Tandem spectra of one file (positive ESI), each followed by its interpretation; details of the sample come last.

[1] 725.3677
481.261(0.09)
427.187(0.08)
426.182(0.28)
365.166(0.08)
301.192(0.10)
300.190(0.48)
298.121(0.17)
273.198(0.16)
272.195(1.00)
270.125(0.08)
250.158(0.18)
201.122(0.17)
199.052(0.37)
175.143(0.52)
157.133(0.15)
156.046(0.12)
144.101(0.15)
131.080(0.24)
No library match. No confident formula. Small ions: 157.133 C8H17N2O+, 131.080 C5H11N2O2+. tR 5.0 min.

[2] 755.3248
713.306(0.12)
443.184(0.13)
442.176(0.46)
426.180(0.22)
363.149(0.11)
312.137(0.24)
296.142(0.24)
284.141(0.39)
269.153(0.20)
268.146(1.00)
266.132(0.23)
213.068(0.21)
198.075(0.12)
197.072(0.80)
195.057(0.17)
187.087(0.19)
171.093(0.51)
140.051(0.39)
Ion formula probably C37H51N6O7S2+. (p = 0.55). tR 5.1 min.
Assigned peaks: 140.051 C7H10NS+ | 171.093 C8H15N2S+ | 195.057 C9H11N2OS+ | 197.072 C9H13N2OS+ | 713.306 C35H49N6O6S2+ (C2H2O lost)

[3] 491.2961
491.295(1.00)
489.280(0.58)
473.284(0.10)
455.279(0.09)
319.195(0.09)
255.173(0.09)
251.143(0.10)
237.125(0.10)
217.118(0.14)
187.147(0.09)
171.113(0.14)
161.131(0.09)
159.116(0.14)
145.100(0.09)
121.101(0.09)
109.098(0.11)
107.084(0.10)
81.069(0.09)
Ion formula probably C26H44NaO7+. A better scan would help confirm this. (p = 0.77). tR 5.3 min.
Assigned peaks: 81.069 C6H9+ | 107.084 C8H11+ | 121.101 C9H13+ | 145.100 C11H13+ | 159.116 C12H15+ | 161.131 C12H17+ | 187.147 C14H19+ | 217.118 C12H18NaO2+ | 237.125 C17H17O+ | 255.173 C18H23O+ | 473.284 C26H42NaO6+ (H2O lost) | 491.295 C26H44NaO7+ (precursor)

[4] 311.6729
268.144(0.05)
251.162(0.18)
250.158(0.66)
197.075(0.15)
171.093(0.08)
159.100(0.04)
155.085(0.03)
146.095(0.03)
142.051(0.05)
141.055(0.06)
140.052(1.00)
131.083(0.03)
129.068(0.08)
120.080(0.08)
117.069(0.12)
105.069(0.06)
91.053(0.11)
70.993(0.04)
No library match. No confident formula. Small ions: 105.069 C8H9+, 91.053 C7H7+. tR 5.7 min.

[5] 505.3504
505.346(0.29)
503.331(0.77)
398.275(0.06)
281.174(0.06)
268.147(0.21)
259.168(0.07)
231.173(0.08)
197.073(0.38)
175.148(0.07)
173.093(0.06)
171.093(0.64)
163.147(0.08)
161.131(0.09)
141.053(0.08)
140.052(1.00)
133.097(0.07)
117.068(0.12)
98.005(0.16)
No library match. No confident formula. Small ions: 163.147 C12H19+, 161.131 C12H17+, 117.068 C9H9+. tR 7.4 min.

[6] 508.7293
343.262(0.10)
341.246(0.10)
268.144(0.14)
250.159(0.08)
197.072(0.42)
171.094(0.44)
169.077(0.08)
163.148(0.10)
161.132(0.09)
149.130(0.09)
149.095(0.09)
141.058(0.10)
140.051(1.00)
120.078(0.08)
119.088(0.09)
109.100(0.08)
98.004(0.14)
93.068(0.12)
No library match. No confident formula. Small ions: 163.148 C12H19+, 161.132 C12H17+, 109.100 C8H13+. tR 7.4 min.

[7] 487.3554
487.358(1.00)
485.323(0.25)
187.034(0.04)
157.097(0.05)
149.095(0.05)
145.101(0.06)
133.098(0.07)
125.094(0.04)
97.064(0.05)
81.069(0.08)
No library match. No confident formula. Small ions: 145.101 C11H13+, 81.069 C6H9+. tR 7.5 min.

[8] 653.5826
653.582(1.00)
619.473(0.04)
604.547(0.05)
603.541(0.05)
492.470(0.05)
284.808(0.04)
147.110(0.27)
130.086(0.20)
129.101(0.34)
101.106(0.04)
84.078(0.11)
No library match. No confident formula. Small ions: 130.086 C6H12NO2+, 101.106 C5H13N2+. tR 9.0 min.

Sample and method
Source: Homo sapiens
Acquired on: maXis
Preparation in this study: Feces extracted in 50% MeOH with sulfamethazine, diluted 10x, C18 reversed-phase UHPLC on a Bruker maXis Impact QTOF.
Treatment: no buffer
Method: C18 RP-UHPLC, Bruker maXis Impact
Extract: 50% methanol
Clinical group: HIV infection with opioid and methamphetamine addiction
Material: feces
Title: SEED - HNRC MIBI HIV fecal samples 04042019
